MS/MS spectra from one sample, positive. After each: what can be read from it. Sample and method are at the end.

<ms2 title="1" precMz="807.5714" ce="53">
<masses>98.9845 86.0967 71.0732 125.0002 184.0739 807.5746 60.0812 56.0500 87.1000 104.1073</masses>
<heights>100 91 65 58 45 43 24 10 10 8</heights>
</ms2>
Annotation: Probably PC 38:6, C46H80NO8P, as [M+H]+. The selected precursor is its M+1 isotope peak. (p = 0.87). Eluted at 8.2 min.

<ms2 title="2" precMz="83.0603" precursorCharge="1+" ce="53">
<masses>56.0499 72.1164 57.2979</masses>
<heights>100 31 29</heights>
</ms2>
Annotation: Ion C4H7N2+, likely [M+H]+ of C4H6N2; structure open. This scan alone may not settle the call. (p = 0.71). Eluted at 8.1 min.
Structure candidates for C4H6N2 [M+H]+, most likely first: Fomepizole, Cc1cn[nH]c1 37%; 1-Methylimidazole, Cn1ccnc1 9%; 4-methylimidazole, Cc1cnc[nH]1 4%; something else 50%

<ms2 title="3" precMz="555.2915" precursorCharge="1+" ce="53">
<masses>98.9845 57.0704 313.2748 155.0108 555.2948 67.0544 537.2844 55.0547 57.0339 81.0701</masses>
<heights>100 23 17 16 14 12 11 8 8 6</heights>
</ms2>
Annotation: A weak lead: LPI 16:0, C25H49O12P, [M+H-H2O]+. (p = 0.60). Eluted at 8.1 min.

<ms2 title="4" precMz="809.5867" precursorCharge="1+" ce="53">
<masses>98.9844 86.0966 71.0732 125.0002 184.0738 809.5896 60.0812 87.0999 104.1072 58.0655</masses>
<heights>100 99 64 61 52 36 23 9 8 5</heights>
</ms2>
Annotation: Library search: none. No formula scored well. Eluted at 8.2 min.

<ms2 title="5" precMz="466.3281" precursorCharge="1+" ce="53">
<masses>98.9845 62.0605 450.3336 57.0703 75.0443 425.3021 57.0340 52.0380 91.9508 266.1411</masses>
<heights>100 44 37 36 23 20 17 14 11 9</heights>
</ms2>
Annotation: Best ion formula, uncertain: C23H49NO6P+. (p = 0.73). Eluted at 8.1 min.

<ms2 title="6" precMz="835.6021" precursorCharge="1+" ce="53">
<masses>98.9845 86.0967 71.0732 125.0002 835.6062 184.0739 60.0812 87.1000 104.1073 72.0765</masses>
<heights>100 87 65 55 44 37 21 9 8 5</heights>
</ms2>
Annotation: Probably PC 40:6, C48H84NO8P, as [M+H]+. The selected precursor is its M+1 isotope peak. (p = 0.86). Eluted at 8.2 min.

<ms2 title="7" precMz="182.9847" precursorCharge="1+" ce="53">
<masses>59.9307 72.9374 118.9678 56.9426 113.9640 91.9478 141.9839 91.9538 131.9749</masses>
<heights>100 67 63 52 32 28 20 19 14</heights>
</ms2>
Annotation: Reads as inorganic or metal-containing ion. (p = 0.80). Eluted at 8.1 min.

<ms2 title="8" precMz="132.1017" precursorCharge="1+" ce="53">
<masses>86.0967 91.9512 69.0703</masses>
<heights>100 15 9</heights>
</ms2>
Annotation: Tentatively Leucine, CC(C)CC(N)C(=O)O or a related isomer (C6H13NO2, [M+H]+). (p = 0.54). Eluted at 8.2 min.
Structure candidates for C6H13NO2 [M+H]+, most likely first: Leucine, CC(C)CC(N)C(=O)O 27%; Isoleucine, CCC(C)C(N)C(=O)O 9%; something else 64%

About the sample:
Organism: Rattus norvegicus
Instrument: Thermo Q Exactive Orbitrap
Preparation in this study: Serum (100 µL) extracted with cold methanol/acetone/acetonitrile (1:1:1), dried, reconstituted in methanol/acetonitrile; ZIC-HILIC LC-HRMS on Q Exactive Orbitrap, data-dependent MS2, Compound Discoverer.
Health: control (group housed)
Time: 3 weeks treatment
Material: serum
Treatment: fluoxetine
Dose: 15 mg/kg/day
Project: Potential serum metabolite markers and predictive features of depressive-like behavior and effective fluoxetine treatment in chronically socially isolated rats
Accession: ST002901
